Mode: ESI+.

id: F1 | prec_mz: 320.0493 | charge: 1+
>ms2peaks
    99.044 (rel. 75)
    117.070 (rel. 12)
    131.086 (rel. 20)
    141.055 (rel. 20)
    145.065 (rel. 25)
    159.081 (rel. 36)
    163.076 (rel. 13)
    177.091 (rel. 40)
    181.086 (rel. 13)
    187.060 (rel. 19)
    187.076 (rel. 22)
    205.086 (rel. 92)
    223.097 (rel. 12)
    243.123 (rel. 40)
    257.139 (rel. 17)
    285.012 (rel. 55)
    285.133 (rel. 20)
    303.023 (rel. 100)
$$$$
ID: Tentative composition C12H19BrNO4+. tR 361 s.
Fragment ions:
  99.044: C5H7O2+
  117.070: C9H9+
  131.086: C10H11+
  141.055: C7H9O3+
  145.065: C10H9O+
  159.081: C11H11O+
  163.076: C10H11O2+
  177.091: C11H13O2+
  181.086: C10H13O3+
  285.012: C12H14BrO3+ (loss of H2O + NH3)
  303.023: C12H16BrO4+ (loss of NH3)

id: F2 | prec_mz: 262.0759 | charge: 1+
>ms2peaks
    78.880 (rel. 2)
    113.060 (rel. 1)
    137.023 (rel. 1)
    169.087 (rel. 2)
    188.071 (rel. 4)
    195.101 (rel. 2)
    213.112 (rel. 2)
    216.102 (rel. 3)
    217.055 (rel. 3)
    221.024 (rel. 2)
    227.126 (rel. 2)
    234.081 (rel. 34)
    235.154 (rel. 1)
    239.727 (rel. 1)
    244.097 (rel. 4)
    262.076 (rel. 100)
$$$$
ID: Losses from the precursor: CO to 234.081, CH3NO to 217.055. By mass alone: 169.087 C9H13O3+. tR 362 s.

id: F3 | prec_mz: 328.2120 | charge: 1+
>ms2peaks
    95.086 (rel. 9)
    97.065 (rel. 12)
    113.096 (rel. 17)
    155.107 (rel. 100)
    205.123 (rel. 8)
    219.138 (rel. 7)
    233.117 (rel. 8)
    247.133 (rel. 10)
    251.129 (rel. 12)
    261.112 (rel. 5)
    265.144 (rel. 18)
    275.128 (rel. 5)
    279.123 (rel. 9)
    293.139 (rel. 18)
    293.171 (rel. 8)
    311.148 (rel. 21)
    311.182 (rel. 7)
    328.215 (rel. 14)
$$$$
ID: Tentative composition C17H30NO5+. tR 390 s.
Fragment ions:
  95.086: C7H11+
  97.065: C6H9O+
  113.096: C7H13O+
  155.107: C9H15O2+
  219.138: C14H19O2+
  233.117: C14H17O3+ (loss of C3H13NO2)
  247.133: C15H19O3+ (loss of C2H11NO2)
  251.129: C14H19O4+ (loss of C3H11NO)
  265.144: C15H21O4+ (loss of C2H9NO)
  328.215: C17H30NO5+ (precursor)

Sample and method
Source given for the study: Ocean Environmental Samples
Instrument: Q Exactive
Sample: method: Q Exactive LC-MS
Study: 220420 PlumesBlooms EnvMetabOrbi
